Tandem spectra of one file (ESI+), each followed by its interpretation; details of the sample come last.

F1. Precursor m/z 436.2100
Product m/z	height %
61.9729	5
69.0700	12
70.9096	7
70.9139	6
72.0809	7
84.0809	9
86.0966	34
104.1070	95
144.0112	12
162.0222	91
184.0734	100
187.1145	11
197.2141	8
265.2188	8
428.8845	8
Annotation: Low-mass fragments fit 104.1070 C5H14NO+, 86.0966 C5H12N+, 84.0809 C5H10N+, 72.0809 C4H10N+, 69.0700 C5H9+. Often a marker: 104.1070 (choline); isomers are possible. Formula candidates: C18H34N3O7S+ (score 0.19, explains 80%). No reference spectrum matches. RT = 3.2 min

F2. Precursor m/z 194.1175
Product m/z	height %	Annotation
58.0656	20	C3H8N+
58.9609	1
79.0541	1
81.0335	1
81.0698	1
84.9598	2
93.0695	1
95.0489	1
105.0697	1
107.0487	3	C7H7O+
107.0851	1
109.0645	1
133.1013	1
135.0439	61	C8H7O2+
136.0477	3
149.0959	1
194.1174	100	C11H16NO2+ (precursor)
Annotation: Tentatively (4-carboxyphenyl)methyl-trimethylazanium, C[N+](C)(C)Cc1ccc(C(=O)O)cc1 (C11H16NO2, [M]+). Confidence 0.57. RT = 3.2 min.
Candidates for C11H16NO2 [M]+, with the chance of each: (4-carboxyphenyl)methyl-trimethylazanium, C[N+](C)(C)Cc1ccc(C(=O)O)cc1 (57%); (3-carboxyphenyl)methyl-trimethylazanium, C[N+](C)(C)Cc1cccc(C(=O)O)c1 (6%); none of these (37%)

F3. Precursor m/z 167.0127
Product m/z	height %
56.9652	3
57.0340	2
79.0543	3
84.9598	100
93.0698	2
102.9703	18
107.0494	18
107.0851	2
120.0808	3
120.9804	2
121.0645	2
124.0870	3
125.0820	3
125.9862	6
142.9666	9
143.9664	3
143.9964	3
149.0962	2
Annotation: Likely calcium adduct ion: CaC5H7N2O2+. Confidence 0.86. RT = 3.2 min

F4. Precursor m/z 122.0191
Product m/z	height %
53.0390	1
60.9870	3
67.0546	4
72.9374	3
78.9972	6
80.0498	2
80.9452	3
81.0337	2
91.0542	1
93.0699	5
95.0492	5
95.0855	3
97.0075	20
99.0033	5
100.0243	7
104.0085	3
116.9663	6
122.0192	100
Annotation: Likely magnesium adduct ion: MgC3H7O2Na+. This scan alone may not settle the call. Confidence 0.71. RT = 3.2 min

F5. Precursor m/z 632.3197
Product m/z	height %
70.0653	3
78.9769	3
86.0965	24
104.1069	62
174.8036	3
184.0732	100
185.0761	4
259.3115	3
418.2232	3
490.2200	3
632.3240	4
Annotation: Low-mass fragments fit 104.1069 C5H14NO+, 86.0965 C5H12N+. Often a marker: 104.1069 (choline); isomers are possible. No confident formula. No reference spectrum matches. RT = 3.2 min

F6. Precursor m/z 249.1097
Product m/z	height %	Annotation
84.9599	16
87.0444	7	C4H7O2+
91.0541	5	C7H7+
115.0547	4	C9H7+
119.0491	4	C8H7O+
129.0699	8	C10H9+
133.0646	6	C9H9O+
135.0802	8	C9H11O+
143.0854	6	C11H11+
147.0799	5	C10H11O+
161.0966	5	C11H13O+
171.0797	4	C12H11O+
189.0910	18	C12H13O2+
192.9106	17
205.1205	5	C11H18NaO2+
231.1001	18
231.1365	7
249.1099	100	C12H18NaO4+ (precursor)
Annotation: Tentative composition C12H18NaO4+. Confidence 0.61. RT = 3.2 min.
Candidates for C12H18O4 [M+Na]+, with the chance of each: 12-hydroxyjasmonic acid, O=C(O)CC1CCC(=O)C1CC=CCCO (18%); 4'-hydroxyjasmonic acid, CC(O)C=CCC1C(=O)CCC1CC(=O)O (4%); none of these (78%)

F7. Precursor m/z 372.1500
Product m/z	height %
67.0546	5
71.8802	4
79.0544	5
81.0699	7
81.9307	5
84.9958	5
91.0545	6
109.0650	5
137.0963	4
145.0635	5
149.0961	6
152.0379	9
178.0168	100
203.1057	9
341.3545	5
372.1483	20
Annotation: Low-mass fragments fit 149.0961 C10H13O+, 109.0650 C7H9O+, 91.0545 C7H7+, 81.0699 C6H9+, 67.0546 C5H7+. No confident formula. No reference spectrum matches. RT = 3.3 min

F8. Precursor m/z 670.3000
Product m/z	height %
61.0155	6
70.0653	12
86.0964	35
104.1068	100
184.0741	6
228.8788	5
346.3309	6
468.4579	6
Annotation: Low-mass fragments fit 104.1068 C5H14NO+, 86.0964 C5H12N+, 70.0653 C4H8N+. Often a marker: 104.1068 (choline); isomers are possible. Formula candidates: C39H44NO9+ (score 0.42, explains 77%). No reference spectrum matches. RT = 3.3 min

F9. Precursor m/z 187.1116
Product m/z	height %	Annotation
57.0339	6	C3H5O+
75.0534	4
88.0217	37
112.9574	5
117.0696	23	C9H9+
129.0702	5	C10H9+
131.0854	30	C10H11+
141.0698	19	C11H9+
145.0644	11	C10H9O+
145.1012	11	C11H13+
154.0769	7	C12H10+•
158.0725	7	C11H10O+•
159.0805	24	C11H11O+
159.1168	21	C12H15+
169.1012	22	C13H13+
187.1118	100	C13H15O+ (precursor)
Annotation: Composition C13H15O+; not identified further. Confidence 0.99. RT = 3.3 min

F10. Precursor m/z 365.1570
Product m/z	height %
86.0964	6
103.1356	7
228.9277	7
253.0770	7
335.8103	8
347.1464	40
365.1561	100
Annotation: Mass differences fit H2O to 347.1464. Low-mass fragments fit 86.0964 C5H12N+. Often a marker: 86.0964 (leucine or isoleucine immonium); isomers are possible. No confident formula. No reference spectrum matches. RT = 3.3 min

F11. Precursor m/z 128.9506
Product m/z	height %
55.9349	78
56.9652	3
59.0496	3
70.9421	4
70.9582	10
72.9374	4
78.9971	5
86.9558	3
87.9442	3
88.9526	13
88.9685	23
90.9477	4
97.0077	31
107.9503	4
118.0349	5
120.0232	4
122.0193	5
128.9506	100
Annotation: Likely inorganic or metal-containing ion. Confidence 0.80. RT = 3.3 min

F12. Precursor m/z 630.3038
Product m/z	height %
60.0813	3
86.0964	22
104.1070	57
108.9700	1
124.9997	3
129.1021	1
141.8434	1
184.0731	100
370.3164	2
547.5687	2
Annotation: Low-mass fragments fit 104.1070 C5H14NO+, 86.0964 C5H12N+. Often a marker: 104.1070 (choline); isomers are possible. No confident formula. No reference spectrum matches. RT = 3.4 min

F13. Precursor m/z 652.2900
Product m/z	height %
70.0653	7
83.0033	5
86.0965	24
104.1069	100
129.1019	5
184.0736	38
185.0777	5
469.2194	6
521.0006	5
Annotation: Low-mass fragments fit 129.1019 C6H13N2O+, 104.1069 C5H14NO+, 86.0965 C5H12N+, 70.0653 C4H8N+. Often a marker: 104.1069 (choline); isomers are possible. No confident formula. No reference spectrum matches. RT = 3.4 min

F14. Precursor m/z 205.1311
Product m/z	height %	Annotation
79.0545	2
84.9599	11
115.8991	2
117.0702	7	C9H9+
131.0495	2
131.0857	4	C10H11+
143.0855	1
145.0653	7
145.1019	3
149.0602	2
159.0811	2
159.1180	2
166.8311	2
168.0369	2
178.1202	87	C9H17NNaO+
179.1245	2
196.1313	2
205.1318	100	C10H18N2NaO+ (precursor)
Annotation: Tentative composition C10H18N2NaO+. Confidence 0.73. RT = 3.4 min

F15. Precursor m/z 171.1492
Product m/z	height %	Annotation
55.0548	3	C4H7+
56.9653	3
57.0339	4	C3H5O+
72.0447	58	C3H6NO+
83.0856	19	C6H11+
89.0710	77	C3H9N2O+
89.9398	14
97.0073	3
128.0618	4
129.0697	19
130.0084	3
130.9660	22
141.9714	3
143.0856	23
148.0176	4
148.9771	44
149.0118	3
171.1491	100	C9H19N2O+ (precursor)
Annotation: Likely formula C9H18N2O ([M+H]+, ion C9H19N2O+). Confidence 0.86. RT = 3.4 min.
Candidates for C9H18N2O [M+H]+, with the chance of each: 3-Cyclohexyl-1,1-dimethylurea, CN(C)C(=O)NC1CCCCC1 (48%); none of these (52%)

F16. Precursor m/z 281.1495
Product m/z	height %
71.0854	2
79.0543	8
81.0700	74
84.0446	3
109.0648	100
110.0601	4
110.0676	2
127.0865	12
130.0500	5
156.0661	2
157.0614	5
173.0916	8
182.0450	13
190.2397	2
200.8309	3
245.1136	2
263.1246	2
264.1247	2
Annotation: Formula candidates: C14H21N2O4+ (score 0.89, explains 75%). The first would be C14H20N2O4 as [M+H]+. Assuming C14H21N2O4+: assigned ions: 182.0450 C8H8NO4+, 173.0916 C7H13N2O3+, 157.0614 C6H9N2O3+, 130.0500 C5H8NO3+, 127.0865 C6H11N2O+, 110.0601 C6H8NO+, 109.0648 C7H9O+, 81.0700 C6H9+, 79.0543 C6H7+. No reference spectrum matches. RT = 3.5 min

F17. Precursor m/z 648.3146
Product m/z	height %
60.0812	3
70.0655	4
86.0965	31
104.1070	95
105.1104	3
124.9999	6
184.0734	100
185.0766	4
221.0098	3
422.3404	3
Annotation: Low-mass fragments fit 104.1070 C5H14NO+, 86.0965 C5H12N+. Often a marker: 104.1070 (choline); isomers are possible. No confident formula. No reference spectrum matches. RT = 3.5 min

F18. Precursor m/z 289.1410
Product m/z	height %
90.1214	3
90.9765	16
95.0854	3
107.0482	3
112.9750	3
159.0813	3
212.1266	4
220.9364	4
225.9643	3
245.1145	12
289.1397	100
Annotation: Tentative composition C15H22NaO4+. RT = 3.5 min

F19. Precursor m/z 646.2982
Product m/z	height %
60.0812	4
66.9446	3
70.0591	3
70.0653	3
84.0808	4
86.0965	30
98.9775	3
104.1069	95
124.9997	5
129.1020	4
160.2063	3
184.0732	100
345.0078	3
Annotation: Low-mass fragments fit 104.1069 C5H14NO+, 86.0965 C5H12N+. Often a marker: 104.1069 (choline); isomers are possible. Formula candidates: C35H45NNaO9+ (score 0.24, explains 81%). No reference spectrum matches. RT = 3.5 min

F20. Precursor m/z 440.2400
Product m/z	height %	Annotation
86.0968	13	C5H12N+
104.1070	89	C5H14NO+
124.9997	8	C2H6O4P+
184.0732	100	C5H15NO4P+
291.3434	7
309.7838	7
384.9266	7
Annotation: A weak lead: PC 11:0, C19H38NO8P, [M+H]+. Confidence 0.93. RT = 3.5 min

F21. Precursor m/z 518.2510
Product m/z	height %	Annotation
60.0811	4
70.0654	3
86.0966	31	C5H12N+
104.1070	100	C5H14NO+
110.0713	4
120.0811	4
124.9997	6	C2H6O4P+
128.1100	3
184.0733	94	C5H15NO4P+
225.8523	3
233.0230	3
244.2926	3
310.0593	3
341.1858	3
500.2420	4	C24H39NO8P+
518.2522	4	C24H41NO9P+ (precursor)
Annotation: Tentative composition C24H41NO9P+. Class: Glycerophospholipids. Confidence 0.69. RT = 3.6 min

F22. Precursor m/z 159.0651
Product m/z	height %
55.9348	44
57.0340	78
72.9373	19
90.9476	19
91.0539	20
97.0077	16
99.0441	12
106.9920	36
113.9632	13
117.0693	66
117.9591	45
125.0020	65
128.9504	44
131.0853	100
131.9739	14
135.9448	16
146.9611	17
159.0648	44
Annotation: Composition C7H11O4+; not identified further. This scan alone may not settle the call. RT = 3.6 min

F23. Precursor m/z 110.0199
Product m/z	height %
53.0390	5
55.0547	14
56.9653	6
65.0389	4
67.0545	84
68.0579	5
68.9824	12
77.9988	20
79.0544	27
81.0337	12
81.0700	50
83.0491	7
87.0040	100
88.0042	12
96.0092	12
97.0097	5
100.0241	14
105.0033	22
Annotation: Likely magnesium adduct ion: MgC2H4N3O+. This scan alone may not settle the call. Confidence 0.89. RT = 3.6 min

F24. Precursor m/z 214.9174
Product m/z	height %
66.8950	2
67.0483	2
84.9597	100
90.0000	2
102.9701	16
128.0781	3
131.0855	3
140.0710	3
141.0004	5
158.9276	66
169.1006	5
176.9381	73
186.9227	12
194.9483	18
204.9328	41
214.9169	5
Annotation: Likely inorganic or metal-containing ion. Confidence 0.80. RT = 3.6 min

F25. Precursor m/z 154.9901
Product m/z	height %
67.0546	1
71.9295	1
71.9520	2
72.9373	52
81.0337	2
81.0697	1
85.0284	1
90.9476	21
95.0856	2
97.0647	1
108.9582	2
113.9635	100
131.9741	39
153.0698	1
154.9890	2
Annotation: Likely inorganic or metal-containing ion. Confidence 0.80. RT = 3.6 min

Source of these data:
Organism: Mus musculus
Instrument: Q Exactive
Preparation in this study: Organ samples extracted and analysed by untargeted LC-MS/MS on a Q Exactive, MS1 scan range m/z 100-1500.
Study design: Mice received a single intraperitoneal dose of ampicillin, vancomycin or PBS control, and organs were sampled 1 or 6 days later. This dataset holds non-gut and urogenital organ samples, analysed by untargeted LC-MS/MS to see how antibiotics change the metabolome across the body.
Sex: female
Material: heart
Dataset: ABX 3D Mouse Plates 22-28
